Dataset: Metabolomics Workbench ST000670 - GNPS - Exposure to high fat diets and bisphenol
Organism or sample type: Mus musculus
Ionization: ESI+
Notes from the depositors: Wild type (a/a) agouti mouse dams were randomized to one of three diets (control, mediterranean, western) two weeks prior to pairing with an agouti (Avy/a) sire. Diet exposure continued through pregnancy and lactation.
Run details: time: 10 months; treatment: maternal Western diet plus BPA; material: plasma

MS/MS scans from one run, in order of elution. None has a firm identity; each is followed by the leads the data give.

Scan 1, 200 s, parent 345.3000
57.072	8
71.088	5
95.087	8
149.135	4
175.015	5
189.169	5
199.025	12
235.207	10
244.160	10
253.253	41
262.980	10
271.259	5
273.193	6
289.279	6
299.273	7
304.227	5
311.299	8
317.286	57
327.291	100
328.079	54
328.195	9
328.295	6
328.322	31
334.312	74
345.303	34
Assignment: C20H41O4+; most likely C20H40O4 as [M+H]+. No structure assigned. Much of the strong signal is not assigned to this ion.

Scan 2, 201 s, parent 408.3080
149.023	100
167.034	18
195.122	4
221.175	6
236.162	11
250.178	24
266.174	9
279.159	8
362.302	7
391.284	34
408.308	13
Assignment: C24H42NO4+; most likely C24H38O4 as [M+NH4]+. No structure assigned. Likely class: Benzene and substituted derivatives. Estimated probability 0.86.
Structure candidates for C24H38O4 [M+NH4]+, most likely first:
30% Bis(2-ethylhexyl) terephthalate, CCCCC(CC)COC(=O)c1ccc(C(=O)OCC(CC)CCCC)cc1
9% bis(2-ethylhexyl) benzene-1,3-dicarboxylate, CCCCC(CC)COC(=O)c1cccc(C(=O)OCC(CC)CCCC)c1
6% dioctyl benzene-1,4-dicarboxylate, CCCCCCCCOC(=O)c1ccc(C(=O)OCCCCCCCC)cc1
4% bis(6-methylheptyl) benzene-1,3-dicarboxylate, CC(C)CCCCCOC(=O)c1cccc(C(=O)OCCCCCC(C)C)c1
4% dioctyl benzene-1,3-dicarboxylate, CCCCCCCCOC(=O)c1cccc(C(=O)OCCCCCCCC)c1
47% something else
Peak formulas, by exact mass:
149.023 = C8H5O3+
167.034 = C8H7O4+
221.175 = C11H25O4+
266.174 = C15H24NO3+
279.159 = C16H23O4+
391.284 = C24H39O4+
408.308 = C24H42NO4+ precursor

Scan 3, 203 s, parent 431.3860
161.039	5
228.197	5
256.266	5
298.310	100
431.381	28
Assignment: Formula candidates: C24H51N2O4+ 0.15.

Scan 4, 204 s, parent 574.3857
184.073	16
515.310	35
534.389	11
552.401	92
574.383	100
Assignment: Ion formula C28H58NNaO7P+; adduct and structure open.

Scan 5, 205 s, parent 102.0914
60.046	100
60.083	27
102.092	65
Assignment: Tentative composition C5H12NO+.

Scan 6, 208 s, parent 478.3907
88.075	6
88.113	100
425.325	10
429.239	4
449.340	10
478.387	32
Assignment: Ion formula C29H52NO4+; adduct and structure open. This scan alone may not settle the call. Estimated probability 0.93.
Peak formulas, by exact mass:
88.075 = C4H10NO+
88.113 = C5H14N+
478.387 = C29H52NO4+ precursor

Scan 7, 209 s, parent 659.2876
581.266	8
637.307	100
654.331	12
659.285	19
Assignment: Tentative composition C33H50NaO8P2+. Much of the strong signal is not assigned to this ion.

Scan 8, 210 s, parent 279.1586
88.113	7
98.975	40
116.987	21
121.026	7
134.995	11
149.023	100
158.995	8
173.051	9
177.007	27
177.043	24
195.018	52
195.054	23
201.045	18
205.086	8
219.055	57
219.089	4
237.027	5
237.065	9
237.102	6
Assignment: Ion formula C16H23O4+; adduct and structure open. Possibly formed in the source. Much of the strong signal is not assigned to this ion.

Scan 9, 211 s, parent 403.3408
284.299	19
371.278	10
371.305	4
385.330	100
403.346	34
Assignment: Neutral losses: H2O to 385.330. Formula candidates: C23H47O5+ 0.91. The first would be C23H46O5 as [M+H]+.

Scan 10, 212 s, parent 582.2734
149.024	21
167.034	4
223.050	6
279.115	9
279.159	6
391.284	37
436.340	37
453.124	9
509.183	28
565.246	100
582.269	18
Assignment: Tentative composition C29H46NO7P2+. Estimated probability 0.59.
Peak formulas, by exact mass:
149.024 = C8H5O3+
167.034 = C8H7O4+
223.050 = C4H17O6P2+
279.115 = C15H20O3P+
279.159 = C16H23O4+
391.284 = C24H39O4+
436.340 = C26H46NO4+
453.124 = C21H27O7P2+
509.183 = C25H35O7P2+
565.246 = C29H43O7P2+
582.269 = C29H46NO7P2+ precursor

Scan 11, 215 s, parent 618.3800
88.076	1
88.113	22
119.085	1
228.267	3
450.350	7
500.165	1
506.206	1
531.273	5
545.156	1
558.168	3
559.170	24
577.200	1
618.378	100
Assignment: Low-mass fragments fit 88.113 C5H14N+, 88.076 C4H10NO+.

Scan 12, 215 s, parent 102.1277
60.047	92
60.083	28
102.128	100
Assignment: Tentative composition C6H16N+.

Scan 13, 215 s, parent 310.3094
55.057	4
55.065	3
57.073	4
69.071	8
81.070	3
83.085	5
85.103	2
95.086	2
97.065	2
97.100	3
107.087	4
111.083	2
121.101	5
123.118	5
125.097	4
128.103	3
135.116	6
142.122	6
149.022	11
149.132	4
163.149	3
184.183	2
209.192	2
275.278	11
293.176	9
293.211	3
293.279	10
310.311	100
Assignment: Ion formula C20H40NO+; adduct and structure open.

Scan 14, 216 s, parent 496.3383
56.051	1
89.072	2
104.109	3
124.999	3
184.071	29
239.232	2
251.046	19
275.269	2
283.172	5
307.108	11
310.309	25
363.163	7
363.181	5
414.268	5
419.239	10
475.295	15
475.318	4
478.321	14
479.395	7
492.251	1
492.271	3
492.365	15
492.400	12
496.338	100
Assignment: Tentative composition C24H51NO7P+.

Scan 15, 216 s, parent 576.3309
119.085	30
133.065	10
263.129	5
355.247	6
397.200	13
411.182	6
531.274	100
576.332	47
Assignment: Neutral losses: C2H7N to 531.274. Low-mass fragments fit 119.085 C9H11+. Formula candidates: C35H46NO6+ 0.36.

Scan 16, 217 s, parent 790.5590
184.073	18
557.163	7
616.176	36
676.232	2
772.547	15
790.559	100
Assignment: Tentative composition C42H81NO10P+.

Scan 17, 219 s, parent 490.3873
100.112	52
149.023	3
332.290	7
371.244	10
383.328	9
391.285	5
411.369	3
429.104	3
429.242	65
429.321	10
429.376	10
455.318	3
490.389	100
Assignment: Tentative composition C30H52NO4+. This scan alone may not settle the call.

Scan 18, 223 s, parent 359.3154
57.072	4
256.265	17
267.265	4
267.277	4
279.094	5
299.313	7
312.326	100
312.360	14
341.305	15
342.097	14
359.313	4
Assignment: Ion formula C21H43O4+; adduct and structure open. This scan alone may not settle the call. Much of the strong signal is not assigned to this ion.

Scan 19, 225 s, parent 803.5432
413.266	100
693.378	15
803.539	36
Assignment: Tentative composition C48H76NaO8+. Estimated probability 0.78.
